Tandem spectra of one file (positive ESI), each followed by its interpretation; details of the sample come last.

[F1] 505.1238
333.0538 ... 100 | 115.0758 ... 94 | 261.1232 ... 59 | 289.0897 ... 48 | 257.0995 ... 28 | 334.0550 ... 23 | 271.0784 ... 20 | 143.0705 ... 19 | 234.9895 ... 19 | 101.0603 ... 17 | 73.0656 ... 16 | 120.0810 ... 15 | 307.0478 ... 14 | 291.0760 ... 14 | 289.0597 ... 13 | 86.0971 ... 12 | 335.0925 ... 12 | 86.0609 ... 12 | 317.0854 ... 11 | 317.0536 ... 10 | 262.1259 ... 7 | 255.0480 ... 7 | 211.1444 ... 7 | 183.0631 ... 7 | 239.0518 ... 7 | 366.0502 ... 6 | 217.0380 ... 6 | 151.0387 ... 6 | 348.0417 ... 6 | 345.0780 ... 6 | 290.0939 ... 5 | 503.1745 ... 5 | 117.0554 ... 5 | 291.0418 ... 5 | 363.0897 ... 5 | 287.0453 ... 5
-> Small ions: 120.0810 C8H10N+, 115.0758 C6H11O2+, 101.0603 C5H9O2+, 86.0971 C5H12N+, 86.0609 C4H8NO+, 73.0656 C4H9O+. Tentative formulas, best first: C18H25N4O11S+ (score 0.13, explains 100%). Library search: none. RT 3.1 min.

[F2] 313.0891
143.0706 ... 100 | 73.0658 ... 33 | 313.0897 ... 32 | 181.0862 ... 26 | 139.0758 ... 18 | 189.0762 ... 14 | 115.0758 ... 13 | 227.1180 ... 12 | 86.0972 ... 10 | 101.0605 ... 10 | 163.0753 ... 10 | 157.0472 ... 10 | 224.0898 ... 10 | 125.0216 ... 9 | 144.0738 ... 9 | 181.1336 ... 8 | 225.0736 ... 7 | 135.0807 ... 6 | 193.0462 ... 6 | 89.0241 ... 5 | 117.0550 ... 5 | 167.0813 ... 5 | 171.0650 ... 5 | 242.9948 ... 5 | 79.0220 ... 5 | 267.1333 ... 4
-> Best ion formula, uncertain: C12H18NaO8+. Another ion of the same compound would help confirm this. RT 3.1 min.
Annotated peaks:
  313.0897: C12H18NaO8+ (precursor)
  225.0736: C9H14NaO5+ loss of C3H4O3
  189.0762: C8H13O5+ loss of C4H5NaO3
  181.0862: C10H13O3+ loss of C2H5NaO5
  171.0650: C8H11O4+ loss of C4H7NaO4
  163.0753: C10H11O2+ loss of C2H7NaO6
  157.0472: C5H10NaO4+ loss of C7H8O4
  139.0758: C8H11O2+ loss of C4H7NaO6
  135.0807: C9H11O+ loss of C3H7NaO7
  125.0216: C4H6NaO3+ loss of C8H12O5
  117.0550: C5H9O3+ loss of C7H9NaO5
  115.0758: C6H11O2+ loss of C6H7NaO6
  101.0605: C5H9O2+
  89.0241: C3H5O3+
  73.0658: C4H9O+

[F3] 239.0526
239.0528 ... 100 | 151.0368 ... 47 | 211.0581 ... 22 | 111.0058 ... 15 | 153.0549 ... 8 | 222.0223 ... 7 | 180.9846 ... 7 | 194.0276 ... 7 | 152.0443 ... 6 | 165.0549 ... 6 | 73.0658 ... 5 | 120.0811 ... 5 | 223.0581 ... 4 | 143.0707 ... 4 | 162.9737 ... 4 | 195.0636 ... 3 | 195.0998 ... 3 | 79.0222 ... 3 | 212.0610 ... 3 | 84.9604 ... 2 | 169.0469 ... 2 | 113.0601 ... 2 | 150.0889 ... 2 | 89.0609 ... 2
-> Mass differences fit CO to 211.0581. Small ions: 153.0549 C8H9O3+. Tentative formulas, best first: C9H12NaO6+ (score 0.23, explains 57%). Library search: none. RT 3.1 min.

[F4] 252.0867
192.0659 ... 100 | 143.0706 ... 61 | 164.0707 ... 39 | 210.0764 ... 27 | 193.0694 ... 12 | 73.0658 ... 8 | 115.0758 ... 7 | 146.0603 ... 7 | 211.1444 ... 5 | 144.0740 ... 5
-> Ion C12H14NO5+, likely [M+H]+ of C12H13NO5; structure open. RT 3.1 min.
Annotated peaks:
  210.0764: C10H12NO4+ loss of C2H2O
  192.0659: C10H10NO3+ loss of C2H4O2
  164.0707: C9H10NO2+ loss of C3H4O3
  146.0603: C9H8NO+ loss of C3H6O4
  115.0758: C6H11O2+ loss of C6H3NO3
  73.0658: C4H9O+ loss of C8H5NO4

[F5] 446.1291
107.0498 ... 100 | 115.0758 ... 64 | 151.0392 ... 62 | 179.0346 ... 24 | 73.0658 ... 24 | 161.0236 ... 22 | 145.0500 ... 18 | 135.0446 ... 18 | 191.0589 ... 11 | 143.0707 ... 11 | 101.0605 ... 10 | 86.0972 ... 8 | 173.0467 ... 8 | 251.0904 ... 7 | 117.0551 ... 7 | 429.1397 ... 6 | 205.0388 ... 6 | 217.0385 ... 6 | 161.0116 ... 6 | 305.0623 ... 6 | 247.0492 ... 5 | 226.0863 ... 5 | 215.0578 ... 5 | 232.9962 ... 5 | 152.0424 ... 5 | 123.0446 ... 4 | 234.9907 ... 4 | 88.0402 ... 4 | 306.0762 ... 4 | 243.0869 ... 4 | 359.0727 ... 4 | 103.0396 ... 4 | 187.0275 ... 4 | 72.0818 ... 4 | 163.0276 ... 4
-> Small ions: 117.0551 C5H9O3+, 115.0758 C6H11O2+, 107.0498 C7H7O+, 101.0605 C5H9O2+, 86.0972 C5H12N+. No confident formula. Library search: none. RT 3.2 min.

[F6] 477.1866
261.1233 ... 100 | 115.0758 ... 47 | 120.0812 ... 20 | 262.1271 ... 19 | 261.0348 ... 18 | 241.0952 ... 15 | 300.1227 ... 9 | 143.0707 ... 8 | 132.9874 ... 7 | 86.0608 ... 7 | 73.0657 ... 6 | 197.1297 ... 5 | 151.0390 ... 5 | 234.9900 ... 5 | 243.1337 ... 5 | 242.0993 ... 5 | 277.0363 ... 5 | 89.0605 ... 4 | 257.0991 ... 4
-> Small ions: 120.0812 C8H10N+, 115.0758 C6H11O2+, 86.0608 C4H8NO+, 73.0657 C4H9O+. No confident formula. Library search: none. RT 3.2 min.

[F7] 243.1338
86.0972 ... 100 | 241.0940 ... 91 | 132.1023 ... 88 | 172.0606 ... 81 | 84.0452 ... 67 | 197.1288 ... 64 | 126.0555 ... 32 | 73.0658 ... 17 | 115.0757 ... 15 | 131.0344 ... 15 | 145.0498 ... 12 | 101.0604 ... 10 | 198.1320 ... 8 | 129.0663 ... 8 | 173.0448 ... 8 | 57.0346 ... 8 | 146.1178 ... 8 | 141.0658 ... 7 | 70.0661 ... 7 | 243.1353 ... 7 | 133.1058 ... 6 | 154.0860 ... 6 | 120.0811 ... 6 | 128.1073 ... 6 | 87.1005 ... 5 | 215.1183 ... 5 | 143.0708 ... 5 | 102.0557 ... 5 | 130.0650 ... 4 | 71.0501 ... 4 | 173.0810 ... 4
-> Ion C11H19N2O4+, likely [M+H]+ of C11H18N2O4; structure open. RT 3.2 min.
Ranked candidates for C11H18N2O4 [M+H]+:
  Pyroglutamylleucine, CC(C)CC(NC(=O)C1CCC(=O)N1)C(=O)O 0.07
  CC(C)CC1NC(=O)C(CCC(=O)O)NC1=O 0.04
  PyroglutamylIsoleucine, CCC(C)C(NC(=O)C1CCC(=O)N1)C(=O)O 0.03
  something else 0.86
Annotated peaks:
  243.1353: C11H19N2O4+ (precursor)
  197.1288: C10H17N2O2+ loss of CH2O2
  173.0810: C8H13O4+ loss of C3H6N2
  172.0606: C7H10NO4+ loss of C4H9N
  154.0860: C8H12NO2+ loss of C3H7NO2
  146.1178: C7H16NO2+ loss of C4H3NO2
  145.0498: C6H9O4+ loss of C5H10N2
  141.0658: C6H9N2O2+ loss of C5H10O2
  132.1023: C6H14NO2+ loss of C5H5NO2
  131.0344: C5H7O4+ loss of C6H12N2
  130.0650: C9H8N+ loss of C2H11NO4
  129.0663: C5H9N2O2+ loss of C6H10O2
  128.1073: C7H14NO+ loss of C4H5NO3
  126.0555: C6H8NO2+ loss of C5H11NO2
  120.0811: C8H10N+ loss of C3H9NO4
  115.0757: C6H11O2+ loss of C5H8N2O2
  102.0557: C4H8NO2+ loss of C7H11NO2
  101.0604: C5H9O2+ loss of C6H10N2O2
  86.0972: C5H12N+ loss of C6H7NO4
  84.0452: C4H6NO+ loss of C7H13NO3
  73.0658: C4H9O+ loss of C7H10N2O3
  71.0501: C4H7O+ loss of C7H12N2O3
  70.0661: C4H8N+ loss of C7H11NO4
  57.0346: C3H5O+ loss of C8H14N2O3

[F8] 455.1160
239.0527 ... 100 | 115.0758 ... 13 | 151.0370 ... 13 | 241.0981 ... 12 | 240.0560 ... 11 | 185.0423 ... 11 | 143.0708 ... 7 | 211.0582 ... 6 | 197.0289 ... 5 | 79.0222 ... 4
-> Small ions: 115.0758 C6H11O2+. No confident formula. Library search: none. RT 3.2 min.

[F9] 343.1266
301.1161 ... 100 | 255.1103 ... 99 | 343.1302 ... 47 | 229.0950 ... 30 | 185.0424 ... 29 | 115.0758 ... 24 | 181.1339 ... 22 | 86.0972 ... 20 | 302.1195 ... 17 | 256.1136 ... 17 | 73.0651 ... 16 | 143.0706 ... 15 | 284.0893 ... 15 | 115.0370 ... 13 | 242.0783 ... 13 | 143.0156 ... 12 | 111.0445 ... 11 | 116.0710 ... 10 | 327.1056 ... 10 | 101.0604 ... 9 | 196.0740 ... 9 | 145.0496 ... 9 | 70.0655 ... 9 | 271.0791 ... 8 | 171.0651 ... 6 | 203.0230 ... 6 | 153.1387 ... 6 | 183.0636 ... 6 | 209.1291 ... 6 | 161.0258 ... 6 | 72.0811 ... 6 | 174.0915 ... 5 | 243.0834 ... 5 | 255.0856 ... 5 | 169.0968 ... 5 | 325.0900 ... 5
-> Small ions: 153.1387 C9H17N2+, 116.0710 C5H10NO2+, 115.0758 C6H11O2+, 111.0445 C6H7O2+, 101.0604 C5H9O2+, 86.0972 C5H12N+, 73.0651 C4H9O+, 72.0811 C4H10N+, 70.0655 C4H8N+. No confident formula. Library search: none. RT 3.2 min.

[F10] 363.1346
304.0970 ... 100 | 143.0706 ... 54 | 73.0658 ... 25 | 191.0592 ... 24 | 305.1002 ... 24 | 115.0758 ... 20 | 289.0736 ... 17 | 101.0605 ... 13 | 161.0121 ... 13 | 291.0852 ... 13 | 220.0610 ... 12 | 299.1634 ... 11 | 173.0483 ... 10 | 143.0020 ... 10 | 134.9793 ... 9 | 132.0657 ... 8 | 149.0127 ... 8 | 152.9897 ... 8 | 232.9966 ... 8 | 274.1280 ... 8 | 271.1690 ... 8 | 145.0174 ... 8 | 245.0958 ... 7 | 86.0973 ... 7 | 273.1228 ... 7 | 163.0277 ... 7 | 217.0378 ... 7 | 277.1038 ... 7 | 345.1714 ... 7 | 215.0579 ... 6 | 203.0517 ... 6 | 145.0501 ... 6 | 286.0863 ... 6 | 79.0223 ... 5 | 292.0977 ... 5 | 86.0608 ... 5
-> Small ions: 145.0501 C6H9O4+, 132.0657 C5H10NO3+, 115.0758 C6H11O2+, 101.0605 C5H9O2+, 86.0973 C5H12N+. No confident formula. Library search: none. RT 3.2 min.

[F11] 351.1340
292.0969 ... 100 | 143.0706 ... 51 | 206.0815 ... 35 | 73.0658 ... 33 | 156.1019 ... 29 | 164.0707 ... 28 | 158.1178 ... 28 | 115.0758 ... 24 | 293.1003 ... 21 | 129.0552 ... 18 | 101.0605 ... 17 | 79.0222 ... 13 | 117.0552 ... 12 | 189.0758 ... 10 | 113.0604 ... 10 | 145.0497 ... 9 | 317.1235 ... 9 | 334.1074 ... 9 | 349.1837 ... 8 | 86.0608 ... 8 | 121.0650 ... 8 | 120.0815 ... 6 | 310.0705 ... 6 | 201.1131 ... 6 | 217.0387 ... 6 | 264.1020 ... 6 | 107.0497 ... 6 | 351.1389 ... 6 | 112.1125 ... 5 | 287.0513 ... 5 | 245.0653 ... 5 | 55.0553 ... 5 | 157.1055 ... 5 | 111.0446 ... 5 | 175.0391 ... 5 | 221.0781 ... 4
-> Tentative formulas, best first: C20H19N2O4+ (score 0.69, explains 75%). The first would be C20H18N2O4 as [M+H]+. If C20H19N2O4+: fragments: 334.1074 C20H16NO4+, 292.0969 C18H14NO3+, 264.1020 C17H14NO2+, 206.0815 C11H12NO3+, 175.0391 C10H7O3+, 164.0707 C9H10NO2+, 145.0497 C6H9O4+, 129.0552 C6H9O3+, 121.0650 C8H9O+, 120.0815 C8H10N+, 117.0552 C5H9O3+, 115.0758 C6H11O2+, 113.0604 C6H9O2+, 111.0446 C6H7O2+, 107.0497 C7H7O+, 101.0605 C5H9O2+, 86.0608 C4H8NO+, 73.0658 C4H9O+, 55.0553 C4H7+. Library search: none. RT 3.2 min.

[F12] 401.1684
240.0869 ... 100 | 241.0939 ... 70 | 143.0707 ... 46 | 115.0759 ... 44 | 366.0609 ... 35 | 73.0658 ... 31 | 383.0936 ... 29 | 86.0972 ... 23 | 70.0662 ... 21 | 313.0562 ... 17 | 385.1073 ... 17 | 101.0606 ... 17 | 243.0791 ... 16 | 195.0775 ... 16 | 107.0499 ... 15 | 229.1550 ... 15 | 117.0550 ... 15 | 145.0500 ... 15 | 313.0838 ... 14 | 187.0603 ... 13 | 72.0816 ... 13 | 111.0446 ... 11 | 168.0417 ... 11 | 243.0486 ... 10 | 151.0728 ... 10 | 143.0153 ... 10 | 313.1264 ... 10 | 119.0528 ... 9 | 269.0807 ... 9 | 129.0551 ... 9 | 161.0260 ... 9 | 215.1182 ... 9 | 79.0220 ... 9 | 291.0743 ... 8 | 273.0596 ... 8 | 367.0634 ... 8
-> Small ions: 145.0500 C6H9O4+, 129.0551 C6H9O3+, 117.0550 C5H9O3+, 115.0759 C6H11O2+, 111.0446 C6H7O2+, 107.0499 C7H7O+, 101.0606 C5H9O2+, 86.0972 C5H12N+, 72.0816 C4H10N+. No confident formula. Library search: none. RT 3.2 min.

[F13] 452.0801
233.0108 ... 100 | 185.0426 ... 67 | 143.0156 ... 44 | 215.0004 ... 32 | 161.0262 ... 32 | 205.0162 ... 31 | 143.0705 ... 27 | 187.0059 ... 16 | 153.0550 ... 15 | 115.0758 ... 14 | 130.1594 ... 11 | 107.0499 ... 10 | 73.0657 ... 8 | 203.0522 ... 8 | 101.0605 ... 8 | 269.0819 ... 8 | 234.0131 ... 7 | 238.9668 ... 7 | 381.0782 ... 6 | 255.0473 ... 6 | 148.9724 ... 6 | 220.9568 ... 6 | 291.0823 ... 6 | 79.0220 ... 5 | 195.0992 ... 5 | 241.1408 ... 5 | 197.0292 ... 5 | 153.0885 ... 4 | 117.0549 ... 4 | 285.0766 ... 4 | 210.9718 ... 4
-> Small ions: 153.0550 C8H9O3+, 130.1594 C8H20N+, 115.0758 C6H11O2+, 107.0499 C7H7O+, 101.0605 C5H9O2+, 73.0657 C4H9O+. No confident formula. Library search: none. RT 3.2 min.

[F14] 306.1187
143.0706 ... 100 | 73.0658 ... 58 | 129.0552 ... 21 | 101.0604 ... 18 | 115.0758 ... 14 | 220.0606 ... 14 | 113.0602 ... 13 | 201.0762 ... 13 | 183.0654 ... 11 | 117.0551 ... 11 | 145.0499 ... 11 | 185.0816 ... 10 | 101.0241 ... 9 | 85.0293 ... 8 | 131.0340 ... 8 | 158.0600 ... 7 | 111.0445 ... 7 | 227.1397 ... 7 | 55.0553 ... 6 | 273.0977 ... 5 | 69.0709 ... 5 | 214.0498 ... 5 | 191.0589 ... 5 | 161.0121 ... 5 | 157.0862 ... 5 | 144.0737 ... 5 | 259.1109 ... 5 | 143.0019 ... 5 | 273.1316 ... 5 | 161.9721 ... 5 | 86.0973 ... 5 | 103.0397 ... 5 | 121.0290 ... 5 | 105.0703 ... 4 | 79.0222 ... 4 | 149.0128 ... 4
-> Best ion formula, uncertain: C12H20NO8+. Another ion of the same compound would help confirm this. RT 3.3 min.
Annotated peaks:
  220.0606: C11H10NO4+ loss of CH10O4
  201.0762: C9H13O5+ loss of C3H7NO3
  185.0816: C9H13O4+ loss of C3H7NO4
  183.0654: C9H11O4+ loss of C3H9NO4
  158.0600: C10H8NO+ loss of C2H12O7
  157.0862: C8H13O3+ loss of C4H7NO5
  145.0499: C6H9O4+ loss of C6H11NO4
  131.0340: C5H7O4+ loss of C7H13NO4
  129.0552: C6H9O3+ loss of C6H11NO5
  121.0290: C7H5O2+ loss of C5H15NO6
  117.0551: C5H9O3+ loss of C7H11NO5
  115.0758: C6H11O2+ loss of C6H9NO6
  113.0602: C6H9O2+ loss of C6H11NO6
  111.0445: C6H7O2+ loss of C6H13NO6
  105.0703: C8H9+
  103.0397: C4H7O3+
  101.0604: C5H9O2+
  101.0241: C4H5O3+
  86.0973: C5H12N+
  85.0293: C4H5O2+
  73.0658: C4H9O+
  69.0709: C5H9+
  55.0553: C4H7+

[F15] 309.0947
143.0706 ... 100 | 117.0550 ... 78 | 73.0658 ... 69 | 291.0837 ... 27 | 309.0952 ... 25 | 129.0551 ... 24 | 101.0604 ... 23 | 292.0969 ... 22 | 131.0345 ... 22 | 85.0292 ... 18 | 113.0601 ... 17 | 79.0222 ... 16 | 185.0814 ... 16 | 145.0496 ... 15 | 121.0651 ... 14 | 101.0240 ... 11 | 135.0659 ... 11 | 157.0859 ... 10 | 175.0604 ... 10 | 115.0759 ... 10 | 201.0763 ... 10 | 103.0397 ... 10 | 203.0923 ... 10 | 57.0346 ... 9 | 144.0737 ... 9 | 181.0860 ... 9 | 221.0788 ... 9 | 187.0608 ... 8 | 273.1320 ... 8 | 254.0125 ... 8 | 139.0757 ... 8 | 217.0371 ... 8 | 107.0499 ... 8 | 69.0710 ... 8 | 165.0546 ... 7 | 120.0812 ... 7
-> Best ion formula, uncertain: C13H18NaO7+. Another ion of the same compound would help confirm this. RT 3.3 min.
Annotated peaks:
  309.0952: C13H18NaO7+ (precursor)
  291.0837: C13H16NaO6+ loss of H2O
  221.0788: C10H14NaO4+ loss of C3H4O3
  203.0923: C9H15O5+ loss of C4H3NaO2
  201.0763: C9H13O5+ loss of C4H5NaO2
  187.0608: C8H11O5+ loss of C5H7NaO2
  185.0814: C9H13O4+ loss of C4H5NaO3
  181.0860: C10H13O3+ loss of C3H5NaO4
  175.0604: C7H11O5+ loss of C6H7NaO2
  165.0546: C9H9O3+ loss of C4H9NaO4
  157.0859: C8H13O3+ loss of C5H5NaO4
  145.0496: C6H9O4+ loss of C7H9NaO3
  139.0757: C8H11O2+ loss of C5H7NaO5
  135.0659: C5H11O4+ loss of C8H7NaO3
  131.0345: C5H7O4+ loss of C8H11NaO3
  129.0551: C6H9O3+ loss of C7H9NaO4
  121.0651: C8H9O+ loss of C5H9NaO6
  117.0550: C5H9O3+ loss of C8H9NaO4
  115.0759: C6H11O2+ loss of C7H7NaO5
  113.0601: C6H9O2+ loss of C7H9NaO5
  107.0499: C7H7O+
  103.0397: C4H7O3+
  101.0604: C5H9O2+
  101.0240: C4H5O3+
  85.0292: C4H5O2+
  73.0658: C4H9O+
  69.0710: C5H9+
  57.0346: C3H5O+

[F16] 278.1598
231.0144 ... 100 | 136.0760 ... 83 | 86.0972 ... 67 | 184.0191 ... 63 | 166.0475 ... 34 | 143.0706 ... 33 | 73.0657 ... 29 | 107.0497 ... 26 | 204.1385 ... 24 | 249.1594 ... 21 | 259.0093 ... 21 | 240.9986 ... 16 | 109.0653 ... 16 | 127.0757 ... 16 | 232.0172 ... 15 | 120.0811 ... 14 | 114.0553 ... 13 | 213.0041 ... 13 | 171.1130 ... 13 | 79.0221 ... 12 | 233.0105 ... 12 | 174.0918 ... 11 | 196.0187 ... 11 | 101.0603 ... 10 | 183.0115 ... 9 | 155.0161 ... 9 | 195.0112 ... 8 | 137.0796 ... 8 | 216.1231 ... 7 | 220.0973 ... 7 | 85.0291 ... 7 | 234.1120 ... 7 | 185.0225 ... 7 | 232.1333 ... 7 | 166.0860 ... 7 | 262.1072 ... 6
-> Small ions: 127.0757 C7H11O2+, 114.0553 C5H8NO2+, 109.0653 C7H9O+, 107.0497 C7H7O+, 101.0603 C5H9O2+, 86.0972 C5H12N+, 85.0291 C4H5O2+, 73.0657 C4H9O+. No confident formula. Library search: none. RT 3.3 min.

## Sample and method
Species: Fusarium fujikuroi
Mass spectrometer: Q Exactive
This injection: medium: high-nitrogen ICI medium (60 mM NH4NO3); material: culture extract; treatment: conditioned medium of R. solanacearum GMI1000 (ralsolamycin producer)
Study: Fusarium
